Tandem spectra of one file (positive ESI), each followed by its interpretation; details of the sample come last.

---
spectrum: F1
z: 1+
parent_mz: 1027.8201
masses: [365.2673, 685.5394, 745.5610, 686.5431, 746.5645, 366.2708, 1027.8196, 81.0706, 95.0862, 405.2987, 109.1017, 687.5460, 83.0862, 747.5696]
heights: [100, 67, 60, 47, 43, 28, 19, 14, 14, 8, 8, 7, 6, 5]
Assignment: Small ions: 109.1017 C8H13+, 95.0862 C7H11+, 83.0862 C6H11+, 81.0706 C6H9+. No confident formula. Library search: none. It comes off at 455 s.

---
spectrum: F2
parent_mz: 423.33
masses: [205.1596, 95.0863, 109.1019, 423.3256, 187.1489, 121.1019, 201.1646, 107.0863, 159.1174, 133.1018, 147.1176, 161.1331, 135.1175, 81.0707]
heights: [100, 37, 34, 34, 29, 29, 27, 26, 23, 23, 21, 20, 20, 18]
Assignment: Small ions: 161.1331 C12H17+, 109.1019 C8H13+, 107.0863 C8H11+, 95.0863 C7H11+, 81.0707 C6H9+. No confident formula. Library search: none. It comes off at 455 s.

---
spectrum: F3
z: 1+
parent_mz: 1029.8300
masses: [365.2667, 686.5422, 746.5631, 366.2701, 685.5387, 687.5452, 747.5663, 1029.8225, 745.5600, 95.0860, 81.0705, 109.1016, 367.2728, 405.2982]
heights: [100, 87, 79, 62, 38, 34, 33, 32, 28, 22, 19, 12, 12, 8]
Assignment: Small ions: 109.1016 C8H13+, 95.0860 C7H11+, 81.0705 C6H9+. No confident formula. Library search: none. It comes off at 456 s.

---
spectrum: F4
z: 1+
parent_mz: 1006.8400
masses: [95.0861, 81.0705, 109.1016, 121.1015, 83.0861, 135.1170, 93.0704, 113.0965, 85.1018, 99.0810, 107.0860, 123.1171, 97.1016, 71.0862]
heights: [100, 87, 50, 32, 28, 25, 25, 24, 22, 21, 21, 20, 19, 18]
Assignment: Small ions: 113.0965 C7H13O+, 109.1016 C8H13+, 107.0860 C8H11+, 99.0810 C6H11O+, 97.1016 C7H13+, 95.0861 C7H11+, 93.0704 C7H9+, 85.1018 C6H13+, 83.0861 C6H11+, 81.0705 C6H9+, 71.0862 C5H11+. No confident formula. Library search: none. It comes off at 456 s.

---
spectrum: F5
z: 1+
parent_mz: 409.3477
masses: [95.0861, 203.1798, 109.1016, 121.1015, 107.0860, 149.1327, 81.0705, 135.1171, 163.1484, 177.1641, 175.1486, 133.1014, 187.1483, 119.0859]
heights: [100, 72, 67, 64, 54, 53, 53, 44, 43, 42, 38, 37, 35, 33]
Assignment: Small ions: 163.1484 C12H19+, 149.1327 C11H17+, 119.0859 C9H11+, 109.1016 C8H13+, 107.0860 C8H11+, 95.0861 C7H11+, 81.0705 C6H9+. No confident formula. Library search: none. It comes off at 457 s.

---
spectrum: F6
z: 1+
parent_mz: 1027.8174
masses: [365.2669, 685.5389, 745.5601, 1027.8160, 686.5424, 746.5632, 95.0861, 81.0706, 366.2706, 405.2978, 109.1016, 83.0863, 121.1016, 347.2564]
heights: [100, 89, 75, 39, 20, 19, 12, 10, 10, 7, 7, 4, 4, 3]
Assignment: Small ions: 109.1016 C8H13+, 95.0861 C7H11+, 81.0706 C6H9+. No confident formula. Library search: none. It comes off at 457 s.

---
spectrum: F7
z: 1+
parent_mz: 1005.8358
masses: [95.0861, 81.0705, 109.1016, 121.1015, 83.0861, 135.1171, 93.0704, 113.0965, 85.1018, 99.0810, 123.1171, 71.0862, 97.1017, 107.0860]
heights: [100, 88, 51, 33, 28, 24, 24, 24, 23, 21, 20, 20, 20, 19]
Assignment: Small ions: 113.0965 C7H13O+, 109.1016 C8H13+, 107.0860 C8H11+, 99.0810 C6H11O+, 97.1017 C7H13+, 95.0861 C7H11+, 93.0704 C7H9+, 85.1018 C6H13+, 83.0861 C6H11+, 81.0705 C6H9+, 71.0862 C5H11+. No confident formula. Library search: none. It comes off at 457 s.

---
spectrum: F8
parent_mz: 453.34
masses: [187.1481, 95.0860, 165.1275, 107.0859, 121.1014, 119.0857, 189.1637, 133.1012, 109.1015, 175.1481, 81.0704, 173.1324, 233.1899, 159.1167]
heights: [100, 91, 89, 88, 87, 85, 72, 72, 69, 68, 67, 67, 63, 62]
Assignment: Small ions: 173.1324 C13H17+, 119.0857 C9H11+, 109.1015 C8H13+, 107.0859 C8H11+, 95.0860 C7H11+, 81.0704 C6H9+. No confident formula. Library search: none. It comes off at 458 s.

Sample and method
Sample origin: Euphorbiaceae
Mass spectrometer: Q-Exactive Plus
Preparation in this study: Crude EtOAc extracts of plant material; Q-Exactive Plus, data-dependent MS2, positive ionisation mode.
Material: plant crude extract
Setting: New Caledonia
Extract: ethyl acetate
Method: Q-Exactive Plus, ddMS2, positive mode
Data set: New Caledonian Euphorbiaceae part1
